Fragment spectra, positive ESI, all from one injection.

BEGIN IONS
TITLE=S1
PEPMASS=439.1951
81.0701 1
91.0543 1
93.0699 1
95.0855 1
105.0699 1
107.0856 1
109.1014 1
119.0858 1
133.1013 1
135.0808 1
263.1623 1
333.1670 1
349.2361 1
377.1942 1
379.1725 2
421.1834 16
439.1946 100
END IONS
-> Likely formula C20H32O9 ([M+Na]+, ion C20H32NaO9+). Elutes at 10.2 min.
Peak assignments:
81.0701 = C6H9+
95.0855 = C7H11+
105.0699 = C8H9+
133.1013 = C10H13+
263.1623 = C14H24NaO3+
377.1942 = C19H30NaO6+ (loss of CH2O3)
379.1725 = C18H28NaO7+ (loss of C2H4O2)
421.1834 = C20H30NaO8+ (loss of H2O)
439.1946 = precursor

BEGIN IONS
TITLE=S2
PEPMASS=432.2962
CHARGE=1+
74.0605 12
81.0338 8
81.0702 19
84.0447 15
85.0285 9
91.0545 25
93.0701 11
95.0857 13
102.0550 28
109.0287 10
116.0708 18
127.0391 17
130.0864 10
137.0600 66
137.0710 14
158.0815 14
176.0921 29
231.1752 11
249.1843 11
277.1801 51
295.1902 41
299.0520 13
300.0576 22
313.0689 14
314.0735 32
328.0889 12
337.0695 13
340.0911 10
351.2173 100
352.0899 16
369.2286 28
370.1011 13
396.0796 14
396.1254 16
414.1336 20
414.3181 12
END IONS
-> By mass alone: 158.0815 C7H12NO3+, 137.0710 C7H9N2O+, 130.0864 C6H12NO2+, 127.0391 C6H7O3+, 116.0708 C5H10NO2+, 109.0287 C6H5O2+, 102.0550 C4H8NO2+, 95.0857 C7H11+, 93.0701 C7H9+, 91.0545 C7H7+, 85.0285 C4H5O2+, 84.0447 C4H6NO+, 81.0702 C6H9+, 81.0338 C5H5O+, 74.0605 C3H8NO+. Formula candidates: C22H42NO7+ (58% of fragment height). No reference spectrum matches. Elutes at 10.1 min.

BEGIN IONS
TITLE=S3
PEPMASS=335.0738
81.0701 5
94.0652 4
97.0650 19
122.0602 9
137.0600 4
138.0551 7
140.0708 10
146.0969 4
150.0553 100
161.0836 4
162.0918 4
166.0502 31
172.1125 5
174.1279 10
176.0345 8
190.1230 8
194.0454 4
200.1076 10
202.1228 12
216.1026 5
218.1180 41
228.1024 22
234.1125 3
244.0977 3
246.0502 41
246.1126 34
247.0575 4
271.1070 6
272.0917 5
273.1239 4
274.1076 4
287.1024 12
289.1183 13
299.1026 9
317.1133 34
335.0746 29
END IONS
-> By mass alone: 140.0708 C7H10NO2+, 138.0551 C7H8NO2+, 122.0602 C7H8NO+, 97.0650 C6H9O+, 81.0701 C6H9+. No formula scored well. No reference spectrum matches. Elutes at 10.1 min.

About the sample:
Study organism: Solanum lycopersicum
Instrument: Q Exactive
Study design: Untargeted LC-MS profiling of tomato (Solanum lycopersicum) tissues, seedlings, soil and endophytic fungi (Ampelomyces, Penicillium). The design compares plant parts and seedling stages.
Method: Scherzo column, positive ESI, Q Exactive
Material: soil
Extract: methanol-water (1:1)
Study: Tomato Endophyte Positive Mode
Keywords: Tomato, Endophyte
